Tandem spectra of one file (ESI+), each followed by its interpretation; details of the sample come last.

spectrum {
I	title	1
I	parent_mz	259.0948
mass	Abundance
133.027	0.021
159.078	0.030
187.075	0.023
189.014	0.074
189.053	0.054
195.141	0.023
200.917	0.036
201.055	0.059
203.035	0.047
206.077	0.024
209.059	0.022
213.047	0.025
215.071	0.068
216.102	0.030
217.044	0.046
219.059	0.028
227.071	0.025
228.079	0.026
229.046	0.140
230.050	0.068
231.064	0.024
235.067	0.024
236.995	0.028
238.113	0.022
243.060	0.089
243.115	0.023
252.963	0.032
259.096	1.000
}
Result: Composition C15H15O4+; not identified further. This scan alone may not settle the call. Retention 3.1 min.

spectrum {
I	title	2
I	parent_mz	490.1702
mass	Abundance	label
105.032	0.226	C7H5O+
224.106	1.000	C15H14NO+
225.109	0.151
242.116	0.627	C15H16NO2+
243.119	0.087
245.083	0.025
}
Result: Best ion formula, uncertain: C24H28NO10+. Retention 3.1 min.

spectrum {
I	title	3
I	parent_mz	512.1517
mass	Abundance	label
105.032	0.040	C7H5O+
116.068	0.018	C5H10NO2+
129.071	0.015
203.057	0.027
209.085	0.017
219.013	0.018	C7H7O8+
224.105	0.064	C15H14NO+
225.108	0.041
229.085	0.035	C14H13O3+
242.113	0.026	C13H17NNaO2+
244.099	0.033	C7H18NO8+
245.077	0.080
247.102	0.020
264.098	0.190
271.045	0.019
289.053	0.065
334.100	0.023
426.151	0.102
427.154	0.035
445.238	0.020
460.130	0.021
468.161	0.392	C23H27NNaO8+ (loss of CO2)
469.173	0.071
484.127	0.031
495.199	0.031
509.163	0.028
510.163	0.017
512.151	1.000	C24H27NNaO10+ precursor
}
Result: C24H27NNaO10+; most likely C24H27NO10 as [M+Na]+. No structure assigned. This scan alone may not settle the call. Retention 3.1 min.

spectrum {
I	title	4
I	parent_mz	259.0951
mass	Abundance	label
124.116	0.030
142.063	0.039
143.084	0.028	C11H11+
144.076	0.028
145.876	0.036
151.042	0.027
177.007	0.030
177.128	0.035
183.229	0.029
188.047	0.029
189.055	0.088	C11H9O3+ (loss of C4H6O)
201.052	0.034	C12H9O3+ (loss of C3H6O)
202.098	0.033
205.047	0.166	C11H9O4+ (loss of C4H6)
215.034	0.030	C12H7O4+ (loss of C3H8)
224.108	0.041
227.066	0.085
229.048	0.274	C13H9O4+ (loss of C2H6)
231.117	0.033
234.944	0.039
235.936	0.028
243.063	0.052	C14H11O4+ (loss of CH4)
243.097	0.045
244.075	0.030
247.035	0.045
252.952	0.065
257.141	0.032
259.093	1.000	C15H15O4+ precursor
}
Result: Best ion formula, uncertain: C15H15O4+. Retention 3.1 min.
Chance of each structure for C15H14O4 [M+H]+: 5-Methoxyseselin, COc1cc2c(c3oc(=O)ccc13)C=CC(C)(C)O2 (0.10); 4-methoxy-8,8-dimethylpyrano[2,3-f]chromen-2-one, COc1cc(=O)oc2c3c(ccc12)OC(C)(C)C=C3 (0.06); Xanthoxyletin, COc1c2c(cc3oc(=O)ccc13)OC(C)(C)C=C2 (0.04); other (0.80)

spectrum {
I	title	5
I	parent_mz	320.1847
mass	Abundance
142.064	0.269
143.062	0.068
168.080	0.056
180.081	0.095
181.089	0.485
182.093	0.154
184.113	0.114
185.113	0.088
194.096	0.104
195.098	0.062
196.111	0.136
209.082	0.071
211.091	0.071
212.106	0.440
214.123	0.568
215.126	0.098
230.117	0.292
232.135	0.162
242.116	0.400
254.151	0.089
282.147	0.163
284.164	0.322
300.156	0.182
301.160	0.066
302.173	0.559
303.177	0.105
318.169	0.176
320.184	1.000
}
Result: C18H26NO4+; most likely C18H25NO4 as [M+H]+. No structure assigned. Retention 3.1 min.

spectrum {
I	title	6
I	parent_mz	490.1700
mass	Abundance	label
105.032	0.249	C7H5O+
106.036	0.025
224.106	1.000	C15H14NO+
225.110	0.113
242.117	0.626	C15H16NO2+
243.120	0.109
}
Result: Best ion formula, uncertain: C24H28NO10+. Retention 3.1 min.

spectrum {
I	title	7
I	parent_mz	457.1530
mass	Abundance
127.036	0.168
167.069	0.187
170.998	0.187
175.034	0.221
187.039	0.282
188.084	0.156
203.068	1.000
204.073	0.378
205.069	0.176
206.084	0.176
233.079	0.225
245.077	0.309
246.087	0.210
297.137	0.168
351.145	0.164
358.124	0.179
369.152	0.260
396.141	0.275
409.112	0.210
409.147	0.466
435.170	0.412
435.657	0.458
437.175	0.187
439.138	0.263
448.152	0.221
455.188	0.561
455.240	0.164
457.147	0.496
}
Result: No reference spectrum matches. No confident formula. Losses from the precursor: H2O to 439.138, CH4S to 409.147. Retention 3.1 min.

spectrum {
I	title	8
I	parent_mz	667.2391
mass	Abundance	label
207.065	0.086
256.135	0.045
274.076	0.095
405.241	0.061
463.261	0.051
467.238	0.065
468.690	0.070
505.287	0.046
509.251	0.095
525.277	0.081	C29H42NaO7+
527.262	0.200
541.270	0.116	C29H42NaO8+
543.291	0.065	C29H44NaO8+
545.276	0.094
546.269	0.067
559.287	0.064	C29H44NaO9+
565.306	0.060
567.305	0.058
569.274	0.965
570.206	0.046
570.273	0.482
587.283	1.000	C30H44NaO10+ (loss of SO3)
588.286	0.260
589.285	0.068
605.287	0.068
664.210	0.097
665.219	0.049
667.235	0.046	C30H44NaO13S+ precursor
}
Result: Best ion formula, uncertain: C30H44NaO13S+. This scan alone may not settle the call. Retention 3.2 min.

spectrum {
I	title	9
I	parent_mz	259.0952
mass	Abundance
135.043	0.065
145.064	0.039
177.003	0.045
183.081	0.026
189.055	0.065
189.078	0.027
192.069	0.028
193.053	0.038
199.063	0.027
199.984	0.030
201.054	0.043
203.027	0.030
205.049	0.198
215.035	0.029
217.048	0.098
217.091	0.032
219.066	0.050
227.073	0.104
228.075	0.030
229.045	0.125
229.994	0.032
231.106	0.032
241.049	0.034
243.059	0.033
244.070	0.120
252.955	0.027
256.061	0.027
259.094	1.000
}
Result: C15H15O4+; most likely C15H14O4 as [M+H]+. No structure assigned. Retention 3.2 min.

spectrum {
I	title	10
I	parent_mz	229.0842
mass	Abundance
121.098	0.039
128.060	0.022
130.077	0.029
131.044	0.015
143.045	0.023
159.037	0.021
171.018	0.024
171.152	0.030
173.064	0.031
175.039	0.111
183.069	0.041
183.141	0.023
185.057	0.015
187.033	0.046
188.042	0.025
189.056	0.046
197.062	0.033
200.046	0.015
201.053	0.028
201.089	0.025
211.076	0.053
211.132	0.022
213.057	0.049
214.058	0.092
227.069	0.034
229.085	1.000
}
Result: Best ion formula, uncertain: C14H13O3+. Retention 3.2 min.

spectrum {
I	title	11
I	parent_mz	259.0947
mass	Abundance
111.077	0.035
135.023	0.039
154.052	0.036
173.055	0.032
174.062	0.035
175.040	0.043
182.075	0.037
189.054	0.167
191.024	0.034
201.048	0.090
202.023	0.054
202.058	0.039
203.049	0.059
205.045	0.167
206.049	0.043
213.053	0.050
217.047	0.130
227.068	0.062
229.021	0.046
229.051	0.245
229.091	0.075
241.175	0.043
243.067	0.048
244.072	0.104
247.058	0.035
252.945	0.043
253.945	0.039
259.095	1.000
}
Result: Best ion formula, uncertain: C15H15O4+. Retention 3.2 min.

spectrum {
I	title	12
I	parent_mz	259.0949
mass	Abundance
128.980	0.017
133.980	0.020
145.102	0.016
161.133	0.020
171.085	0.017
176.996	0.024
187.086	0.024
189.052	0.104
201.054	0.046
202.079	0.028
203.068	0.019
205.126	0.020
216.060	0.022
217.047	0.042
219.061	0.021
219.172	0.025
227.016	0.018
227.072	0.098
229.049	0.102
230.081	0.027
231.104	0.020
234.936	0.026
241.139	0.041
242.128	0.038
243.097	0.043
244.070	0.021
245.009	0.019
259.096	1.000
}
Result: Best ion formula, uncertain: C15H15O4+. Retention 3.3 min.

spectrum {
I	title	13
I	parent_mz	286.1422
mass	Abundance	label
154.067	0.008
157.087	0.007
183.060	0.008
185.085	0.007
200.071	0.008
209.083	0.009
210.089	0.047	C14H12NO+ (loss of C3H8O2)
211.090	0.008
213.054	0.007
213.075	0.034
225.080	0.011
226.085	0.041	C14H12NO2+ (loss of C3H8O)
226.123	0.031
227.085	0.007
238.087	0.030
239.086	0.012
240.103	0.009
250.123	0.034	C17H16NO+ (loss of 2 H2O)
251.124	0.009
251.989	0.009
252.104	0.046
253.105	0.080
268.132	0.281	C17H18NO2+ (loss of H2O)
269.135	0.050
271.120	0.008
275.047	0.012
284.092	0.012
286.143	1.000	C17H20NO3+ precursor
}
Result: C17H20NO3+; most likely C17H19NO3 as [M+H]+. No structure assigned. This scan alone may not settle the call. Retention 3.3 min.

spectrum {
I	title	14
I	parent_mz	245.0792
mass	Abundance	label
128.059	0.038
131.048	0.093	C9H7O+
147.042	0.088	C9H7O2+ (loss of C5H6O2)
151.057	0.040
152.059	0.037
154.072	0.032
155.058	0.030
155.084	0.049	C12H11+ (loss of C2H2O4)
156.059	0.029
157.063	0.032
163.038	0.047	C9H7O3+ (loss of C5H6O)
170.027	0.043
171.082	0.069
173.068	0.030
175.039	1.000	C10H7O3+ (loss of C4H6O)
176.039	0.076
184.049	0.077
185.059	0.040	C12H9O2+ (loss of C2H4O2)
189.054	0.058	C11H9O3+ (loss of C3H4O)
190.053	0.056
199.036	0.034
199.071	0.083
202.057	0.029
203.069	0.138	C12H11O3+ (loss of C2H2O)
204.070	0.052
227.068	0.560	C14H11O3+ (loss of H2O)
243.102	0.040
245.081	0.948	C14H13O4+ precursor
}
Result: C14H13O4+; most likely C14H12O4 as [M+H]+. No structure assigned. Retention 3.3 min.

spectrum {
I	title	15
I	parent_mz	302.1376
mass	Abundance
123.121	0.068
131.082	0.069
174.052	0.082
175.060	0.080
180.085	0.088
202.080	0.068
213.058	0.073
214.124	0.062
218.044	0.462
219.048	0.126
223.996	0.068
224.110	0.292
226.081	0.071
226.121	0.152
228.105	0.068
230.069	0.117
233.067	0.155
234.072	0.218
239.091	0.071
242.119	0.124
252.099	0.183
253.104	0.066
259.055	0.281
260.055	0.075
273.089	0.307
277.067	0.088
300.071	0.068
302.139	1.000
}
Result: Best ion formula, uncertain: C17H20NO4+. This scan alone may not settle the call. Retention 3.3 min.

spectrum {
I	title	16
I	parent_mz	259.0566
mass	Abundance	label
150.032	0.028
163.075	0.049	C10H11O2+ (loss of C2HNaO3)
184.075	0.032
189.055	0.101
190.054	0.028
191.032	0.206	C10H7O4+ (loss of C2H5NaO)
201.051	0.030
202.085	0.070
203.033	0.044	C11H7O4+ (loss of CH5NaO)
205.048	0.076	C11H9O4+ (loss of CH3NaO)
213.052	0.032
213.083	0.036
215.067	0.028
217.046	0.066	C10H10NaO4+ (loss of C2H2O)
219.026	0.043
219.063	1.000
227.066	0.095
229.050	0.249
230.037	0.040
230.084	0.076
231.074	0.032
234.937	0.035
235.114	0.038
240.045	0.030
243.067	0.069
243.104	0.089
252.950	0.031
259.057	0.406	C12H12NaO5+ precursor
}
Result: C12H12NaO5+; most likely C12H12O5 as [M+Na]+. No structure assigned. This ion alone may not settle the call. Retention 3.3 min.

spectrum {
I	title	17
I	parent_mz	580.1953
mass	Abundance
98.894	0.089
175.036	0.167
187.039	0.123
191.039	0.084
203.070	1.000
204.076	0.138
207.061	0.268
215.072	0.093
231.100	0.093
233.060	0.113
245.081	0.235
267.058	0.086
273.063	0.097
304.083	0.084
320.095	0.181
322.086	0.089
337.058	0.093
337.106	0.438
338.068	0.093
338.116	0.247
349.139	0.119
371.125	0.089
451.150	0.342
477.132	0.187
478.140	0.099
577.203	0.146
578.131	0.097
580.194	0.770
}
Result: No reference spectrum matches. No confident formula. Losses from the precursor: C5H7NO3 to 451.150. Retention 3.3 min.

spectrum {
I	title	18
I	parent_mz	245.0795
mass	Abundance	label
119.085	0.031
127.056	0.026
131.046	0.033
139.042	0.031
158.060	0.052
161.021	0.030	C9H5O3+ (loss of C5H8O)
168.060	0.036
171.040	0.028
174.055	0.024
175.036	0.231	C10H7O3+ (loss of C4H6O)
176.978	0.034
184.048	0.055
185.061	0.024
187.040	0.093
188.079	0.035
191.033	0.032	C10H7O4+ (loss of C4H6)
200.105	0.031
203.033	0.050	C11H7O4+ (loss of C3H6)
203.071	0.430	C12H11O3+ (loss of C2H2O)
211.072	0.032
212.046	0.127
214.051	0.026
227.071	0.050
228.072	0.026
228.102	0.053
230.058	0.062
239.115	0.026
245.079	1.000	C14H13O4+ precursor
}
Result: Best ion formula, uncertain: C14H13O4+. Likely class: Coumarins and derivatives. Retention 3.4 min.
Chance of each structure for C14H14O5 [M+H-H2O]+: Khellactone, CC1(C)Oc2ccc3ccc(=O)oc3c2C(O)C1O (0.30); other (0.70)

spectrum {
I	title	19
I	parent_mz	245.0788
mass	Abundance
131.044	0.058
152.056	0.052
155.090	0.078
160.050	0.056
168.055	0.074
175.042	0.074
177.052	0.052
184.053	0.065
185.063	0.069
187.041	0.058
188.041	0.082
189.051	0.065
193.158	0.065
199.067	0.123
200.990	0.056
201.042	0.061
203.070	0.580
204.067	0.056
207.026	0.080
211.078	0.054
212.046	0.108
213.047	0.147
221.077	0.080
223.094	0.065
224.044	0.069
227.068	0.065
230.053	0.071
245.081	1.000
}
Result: Composition C14H13O4+; not identified further. This scan alone may not settle the call. Retention 3.4 min.

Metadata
Organism: Citrus sinensis
Instrument: maXis 4G
Preparation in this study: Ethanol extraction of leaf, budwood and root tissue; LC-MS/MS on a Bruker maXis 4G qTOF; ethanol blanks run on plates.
Sample: strain: Valencia scion; setting: orchard grove; disease rating: 3; material: Budwood; genotype: rootstock Swingle; extract: ethanol
Study: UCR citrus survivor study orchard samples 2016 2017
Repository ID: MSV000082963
